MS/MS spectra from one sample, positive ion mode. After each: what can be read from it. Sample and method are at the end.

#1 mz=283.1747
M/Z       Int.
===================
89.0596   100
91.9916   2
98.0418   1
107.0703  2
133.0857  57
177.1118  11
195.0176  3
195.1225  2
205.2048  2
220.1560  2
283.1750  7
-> Likely Hexaethylene glycol, OCCOCCOCCOCCOCCOCCO (C12H26O7, [M+H]+).
Peak assignments: 283.1750: C12H27O7+ (precursor); 177.1118: C8H17O4+ (piece *CCOCCOCCOCCO); 133.0857: C6H13O3+ (piece *CCOCCOCCO); 89.0596: C4H9O2+ (piece *CCOCCO)
Ranked candidates for C12H26O7 [M+H]+: Hexaethylene glycol, OCCOCCOCCOCCOCCOCCO: 0.83; other: 0.17

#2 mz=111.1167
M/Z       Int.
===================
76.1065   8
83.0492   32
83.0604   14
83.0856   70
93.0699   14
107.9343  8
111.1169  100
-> Composition C8H15+; not identified further.

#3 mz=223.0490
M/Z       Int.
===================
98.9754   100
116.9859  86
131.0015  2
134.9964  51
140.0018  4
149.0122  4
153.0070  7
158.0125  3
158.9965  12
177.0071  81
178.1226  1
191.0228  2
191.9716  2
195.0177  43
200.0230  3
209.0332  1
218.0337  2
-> Likely calcium adduct ion: CaC6H15O6+.
